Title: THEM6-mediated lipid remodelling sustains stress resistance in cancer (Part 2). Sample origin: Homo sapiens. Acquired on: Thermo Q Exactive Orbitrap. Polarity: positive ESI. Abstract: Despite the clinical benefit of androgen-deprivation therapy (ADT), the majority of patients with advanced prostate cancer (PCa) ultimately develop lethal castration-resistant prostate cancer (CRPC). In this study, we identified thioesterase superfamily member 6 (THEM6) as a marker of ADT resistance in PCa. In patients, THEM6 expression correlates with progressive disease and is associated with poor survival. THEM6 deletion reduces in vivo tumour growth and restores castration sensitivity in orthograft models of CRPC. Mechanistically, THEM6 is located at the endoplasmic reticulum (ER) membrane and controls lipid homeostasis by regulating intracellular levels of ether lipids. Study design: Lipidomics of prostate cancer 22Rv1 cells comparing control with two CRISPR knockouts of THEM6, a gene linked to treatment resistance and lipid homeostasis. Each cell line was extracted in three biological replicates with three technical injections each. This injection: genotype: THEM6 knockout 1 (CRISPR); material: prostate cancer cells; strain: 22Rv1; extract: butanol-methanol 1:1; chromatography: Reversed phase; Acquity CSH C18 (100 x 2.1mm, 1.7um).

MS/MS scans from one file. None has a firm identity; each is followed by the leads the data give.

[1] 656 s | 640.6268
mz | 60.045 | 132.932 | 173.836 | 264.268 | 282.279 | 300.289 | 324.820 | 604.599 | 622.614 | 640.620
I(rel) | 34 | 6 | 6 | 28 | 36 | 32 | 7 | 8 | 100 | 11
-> Probably Cer 40:0;O3, C40H81NO4, as [M+H]+.
Annotated peaks: 640.620 C40H82NO4+ precursor; 622.614 C40H80NO3+ (loss of H2O); 300.289 C18H38NO2+; 282.279 C18H36NO+; 264.268 C18H34N+; 60.045 C2H6NO+

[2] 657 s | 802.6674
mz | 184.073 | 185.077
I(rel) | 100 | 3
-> Probably PC O-38:1, C46H92NO7P, as [M+H]+.
Annotated peaks: 184.073 C5H15NO4P+

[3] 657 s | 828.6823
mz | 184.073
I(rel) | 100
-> C48H95NO7P+; most likely C48H94NO7P as [M+H]+. No structure assigned.
Annotated peaks: 184.073 C5H15NO4P+

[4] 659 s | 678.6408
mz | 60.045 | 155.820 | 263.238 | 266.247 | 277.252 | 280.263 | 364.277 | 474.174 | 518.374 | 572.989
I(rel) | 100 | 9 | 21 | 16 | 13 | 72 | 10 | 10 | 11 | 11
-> Ion formula probably C43H84NO4+.
Annotated peaks: 280.263 C18H34NO+; 277.252 C19H33O+; 266.247 C17H32NO+; 263.238 C18H31O+; 60.045 C2H6NO+

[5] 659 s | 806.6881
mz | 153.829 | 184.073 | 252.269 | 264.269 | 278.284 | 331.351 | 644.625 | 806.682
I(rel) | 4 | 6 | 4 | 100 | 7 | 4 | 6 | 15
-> C49H92NO7+; most likely C49H93NO8 as [M+H-H2O]+. No structure assigned.
Annotated peaks: 806.682 C49H92NO7+ precursor; 278.284 C19H36N+; 264.269 C18H34N+; 252.269 C17H34N+

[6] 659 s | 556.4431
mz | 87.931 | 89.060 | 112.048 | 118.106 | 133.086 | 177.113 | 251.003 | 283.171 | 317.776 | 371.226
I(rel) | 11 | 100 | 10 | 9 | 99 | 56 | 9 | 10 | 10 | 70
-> [M+NH4]+ of C28H58O9; probably Octaethylene glycol monododecyl ether, CCCCCCCCCCCCOCCOCCOCCOCCOCCOCCOCCOCCO or a near isomer. Class: Organooxygen compounds.
Annotated peaks: 371.226 C16H35O9+; 177.113 C8H17O4+; 133.086 C6H13O3+; 89.060 C4H9O2+
Possible structures for C28H58O9 [M+NH4]+ (probability): Octaethylene glycol monododecyl ether, CCCCCCCCCCCCOCCOCCOCCOCCOCCOCCOCCOCCO 74%; other 26%

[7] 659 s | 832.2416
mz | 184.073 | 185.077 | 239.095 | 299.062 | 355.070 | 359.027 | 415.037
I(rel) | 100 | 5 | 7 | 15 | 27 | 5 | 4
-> Likely siloxane background ion.

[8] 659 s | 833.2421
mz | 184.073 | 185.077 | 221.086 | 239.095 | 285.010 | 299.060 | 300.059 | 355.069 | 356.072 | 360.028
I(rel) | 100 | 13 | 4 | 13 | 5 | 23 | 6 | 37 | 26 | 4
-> Likely siloxane background ion.

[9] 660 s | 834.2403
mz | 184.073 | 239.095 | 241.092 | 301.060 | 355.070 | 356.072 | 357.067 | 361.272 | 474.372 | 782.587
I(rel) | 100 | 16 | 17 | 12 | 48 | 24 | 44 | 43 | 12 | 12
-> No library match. Formula: undetermined.

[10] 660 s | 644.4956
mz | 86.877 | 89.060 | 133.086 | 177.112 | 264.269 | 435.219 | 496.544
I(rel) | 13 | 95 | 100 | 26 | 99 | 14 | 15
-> Ion formula probably C32H70NO11+.
Annotated peaks: 264.269 C18H34N+; 177.112 C8H17O4+; 133.086 C6H13O3+; 89.060 C4H9O2+

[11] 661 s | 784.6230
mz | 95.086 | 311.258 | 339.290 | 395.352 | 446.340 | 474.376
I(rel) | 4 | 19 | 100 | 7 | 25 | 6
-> Ion formula probably C45H87NO7P+.
Annotated peaks: 446.340 C24H49NO4P+; 395.352 C25H47O3+; 339.290 C21H39O3+; 311.258 C19H35O3+

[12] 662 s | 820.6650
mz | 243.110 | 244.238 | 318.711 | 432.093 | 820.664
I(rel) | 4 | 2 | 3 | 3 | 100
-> Ion formula C47H91NNaO8+; adduct and structure open. This ion alone may not settle the call.

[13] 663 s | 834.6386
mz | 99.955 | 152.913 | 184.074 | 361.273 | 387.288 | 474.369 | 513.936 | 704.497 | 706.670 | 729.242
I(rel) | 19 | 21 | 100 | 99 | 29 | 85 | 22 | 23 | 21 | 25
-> Ion formula probably C49H89NO7P+.
Annotated peaks: 474.369 C26H53NO4P+; 361.273 C23H37O3+; 184.074 C5H15NO4P+

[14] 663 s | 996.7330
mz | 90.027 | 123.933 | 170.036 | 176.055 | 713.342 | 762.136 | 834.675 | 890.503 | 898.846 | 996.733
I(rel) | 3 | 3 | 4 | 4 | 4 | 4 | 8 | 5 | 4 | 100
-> Tentatively the lipid Hex2Cer 42:1;O2 (C54H103NO13, [M+Na]+).

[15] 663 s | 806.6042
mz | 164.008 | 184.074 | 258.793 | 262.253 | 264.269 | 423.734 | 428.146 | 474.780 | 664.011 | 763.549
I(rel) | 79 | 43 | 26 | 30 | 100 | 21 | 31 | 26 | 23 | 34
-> Probably PE O-40:3, C45H86NO7P, as [M+Na]+. This ion alone may not settle the call.
Annotated peaks: 763.549 C42H79NNaO7P+•; 264.269 C18H34N+; 262.253 C18H32N+; 164.008 C2H8NNaO4P+

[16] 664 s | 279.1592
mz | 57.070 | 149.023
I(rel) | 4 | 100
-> [M+H]+ of C16H22O4; best candidate, uncertain: MEHP, CCCCC(CC)COC(=O)c1ccccc1C(=O)O.
Annotated peaks: 149.023 C8H5O3+; 57.070 C4H9+
Possible structures for C16H22O4 [M+H]+ (probability): MEHP, CCCCC(CC)COC(=O)c1ccccc1C(=O)O 65%; Octyl hydrogen phthalate, CCCCCCCCOC(=O)c1ccccc1C(=O)O 4%; other 31%

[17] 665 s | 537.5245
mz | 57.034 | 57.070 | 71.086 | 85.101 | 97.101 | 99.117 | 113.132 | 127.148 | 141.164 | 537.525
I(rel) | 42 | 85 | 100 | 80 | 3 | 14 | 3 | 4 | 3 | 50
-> Ion formula probably C35H69O3+.
Annotated peaks: 537.525 C35H69O3+ precursor; 99.117 C7H15+; 85.101 C6H13+; 71.086 C5H11+; 57.070 C4H9+; 57.034 C3H5O+

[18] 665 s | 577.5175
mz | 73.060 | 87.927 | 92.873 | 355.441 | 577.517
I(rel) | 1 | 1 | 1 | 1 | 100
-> Ion formula C35H70NaO4+; adduct and structure open. This ion alone may not settle the call.

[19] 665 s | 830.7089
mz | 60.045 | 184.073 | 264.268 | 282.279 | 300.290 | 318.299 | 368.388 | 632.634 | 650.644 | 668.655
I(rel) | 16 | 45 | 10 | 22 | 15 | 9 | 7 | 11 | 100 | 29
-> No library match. Formula: undetermined. Mass differences fit C6H10O5 to 668.655, C6H12O6 to 650.644. By mass alone: 60.045 C2H6NO+.

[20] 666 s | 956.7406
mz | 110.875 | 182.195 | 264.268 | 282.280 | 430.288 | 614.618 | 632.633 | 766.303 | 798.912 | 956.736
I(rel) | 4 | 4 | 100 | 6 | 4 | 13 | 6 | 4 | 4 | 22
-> Tentatively the lipid Hex2Cer 42:1;O2 (C54H103NO13, [M+H-H2O]+).
Annotated peaks: 956.736 C54H102NO12+ precursor; 632.633 C42H82NO2+; 282.280 C18H36NO+; 264.268 C18H34N+

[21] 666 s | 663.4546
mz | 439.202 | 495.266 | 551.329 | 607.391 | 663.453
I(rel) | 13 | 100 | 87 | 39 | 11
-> Likely Tris(2,4-di-tert-butylphenyl)phosphate, CC(C)(C)c1ccc(OP(=O)(Oc2ccc(C(C)(C)C)cc2C(C)(C)C)Oc2ccc(C(C)(C)C)cc2C(C)(C)C)c(C(C)(C)C)c1 (C42H63O4P, [M+H]+).
Annotated peaks: 663.453 C42H64O4P+ precursor; 607.391 C38H56O4P+ (loss of C4H8); 551.329 C34H48O4P+; 495.266 C30H40O4P+; 439.202 C26H32O4P+
Possible structures for C42H63O4P [M+H]+ (probability): Tris(2,4-di-tert-butylphenyl)phosphate, CC(C)(C)c1ccc(OP(=O)(Oc2ccc(C(C)(C)C)cc2C(C)(C)C)Oc2ccc(C(C)(C)C)cc2C(C)(C)C)c(C(C)(C)C)c1 80%; tris(3,5-ditert-butylphenyl) phosphate, CC(C)(C)c1cc(OP(=O)(Oc2cc(C(C)(C)C)cc(C(C)(C)C)c2)Oc2cc(C(C)(C)C)cc(C(C)(C)C)c2)cc(C(C)(C)C)c1 4%; other 16%

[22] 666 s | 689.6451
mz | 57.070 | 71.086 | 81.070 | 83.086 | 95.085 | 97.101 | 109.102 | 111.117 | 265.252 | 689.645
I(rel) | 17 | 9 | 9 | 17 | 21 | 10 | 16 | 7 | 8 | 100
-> Ion formula probably C45H85O4+.
Annotated peaks: 689.645 C45H85O4+ precursor; 265.252 C18H33O+; 111.117 C8H15+; 109.102 C8H13+; 97.101 C7H13+; 95.085 C7H11+; 83.086 C6H11+; 81.070 C6H9+; 71.086 C5H11+; 57.070 C4H9+

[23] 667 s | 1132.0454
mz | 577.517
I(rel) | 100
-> Ion formula C70H140NaO8+; adduct and structure open. This ion alone may not settle the call. Some main peaks are unassigned, so the spectrum may be mixed.

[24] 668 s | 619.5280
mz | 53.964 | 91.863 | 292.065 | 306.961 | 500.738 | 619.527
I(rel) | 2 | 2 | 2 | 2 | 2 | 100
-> Ion formula C37H72NaO5+; adduct and structure open. This ion alone may not settle the call.

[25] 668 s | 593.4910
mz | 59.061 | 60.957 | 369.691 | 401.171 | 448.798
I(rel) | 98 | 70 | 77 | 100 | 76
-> Ion formula C35H70KO4+; adduct and structure open. This ion alone may not settle the call. Some main peaks are unassigned, so the spectrum may be mixed.

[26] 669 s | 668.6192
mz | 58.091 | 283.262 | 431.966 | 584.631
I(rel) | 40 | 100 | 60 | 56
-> Ion formula probably C41H82NO5+.

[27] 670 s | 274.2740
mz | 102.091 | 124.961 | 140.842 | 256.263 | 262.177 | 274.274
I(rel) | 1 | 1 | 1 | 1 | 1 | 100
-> Ion formula C16H36NO2+; adduct and structure open.

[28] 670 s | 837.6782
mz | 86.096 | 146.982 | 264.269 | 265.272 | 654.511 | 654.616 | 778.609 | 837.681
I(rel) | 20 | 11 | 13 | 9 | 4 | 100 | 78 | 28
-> Probably SM 42:1;O2, C47H95N2O6P, as [M+Na]+.
Annotated peaks: 837.681 C47H95N2NaO6P+ precursor; 778.609 C44H86NNaO6P+ (loss of C3H9N); 264.269 C18H34N+; 146.982 C2H5NaO4P+; 86.096 C5H12N+

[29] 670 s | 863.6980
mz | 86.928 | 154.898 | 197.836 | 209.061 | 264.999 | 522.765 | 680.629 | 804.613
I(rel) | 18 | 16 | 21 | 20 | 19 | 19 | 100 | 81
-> Tentatively the lipid SM 44:2;O2 (C49H97N2O6P, [M+Na]+).

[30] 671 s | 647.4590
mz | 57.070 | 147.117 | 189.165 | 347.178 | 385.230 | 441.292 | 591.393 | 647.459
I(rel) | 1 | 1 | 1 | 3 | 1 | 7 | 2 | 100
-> [M+H]+ of C42H63O3P; best candidate, uncertain: Irgafos 168, CC(C)(C)c1ccc(OP(Oc2ccc(C(C)(C)C)cc2C(C)(C)C)Oc2ccc(C(C)(C)C)cc2C(C)(C)C)c(C(C)(C)C)c1.
Annotated peaks: 647.459 C42H64O3P+ precursor; 347.178 C20H28O3P+; 147.117 C11H15+; 57.070 C4H9+
Possible structures for C42H63O3P [M+H]+ (probability): Irgafos 168, CC(C)(C)c1ccc(OP(Oc2ccc(C(C)(C)C)cc2C(C)(C)C)Oc2ccc(C(C)(C)C)cc2C(C)(C)C)c(C(C)(C)C)c1 61%; tris(3,5-ditert-butylphenyl) phosphite, CC(C)(C)c1cc(OP(Oc2cc(C(C)(C)C)cc(C(C)(C)C)c2)Oc2cc(C(C)(C)C)cc(C(C)(C)C)c2)cc(C(C)(C)C)c1 7%; other 32%

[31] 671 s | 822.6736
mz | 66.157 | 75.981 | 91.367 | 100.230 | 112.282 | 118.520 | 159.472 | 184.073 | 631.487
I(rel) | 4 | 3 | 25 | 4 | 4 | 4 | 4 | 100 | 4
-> Probably PE O-44:3, C49H94NO7P, as [M+H-H2O]+.
Annotated peaks: 184.073 C5H15NO4P+

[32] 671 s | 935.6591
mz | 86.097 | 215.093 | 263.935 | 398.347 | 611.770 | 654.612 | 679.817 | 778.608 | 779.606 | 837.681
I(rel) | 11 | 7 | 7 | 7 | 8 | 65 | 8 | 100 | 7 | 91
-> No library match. Formula: undetermined. Mass differences fit H3PO4 to 837.681. By mass alone: 86.097 C5H12N+.

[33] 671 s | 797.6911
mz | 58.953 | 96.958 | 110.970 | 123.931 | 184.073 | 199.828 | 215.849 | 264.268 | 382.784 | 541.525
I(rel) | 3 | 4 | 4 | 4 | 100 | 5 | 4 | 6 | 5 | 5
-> Probably SM 42:1;O2, C47H95N2O6P, as [M+H-H2O]+.
Annotated peaks: 264.268 C18H34N+; 184.073 C5H15NO4P+

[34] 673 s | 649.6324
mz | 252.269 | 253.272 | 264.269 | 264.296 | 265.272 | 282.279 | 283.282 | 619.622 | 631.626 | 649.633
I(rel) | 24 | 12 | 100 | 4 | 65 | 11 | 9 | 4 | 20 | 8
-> Probably Cer 42:2;O2, C42H81NO3, as [M+H]+. The selected precursor is its M+1 isotope peak.
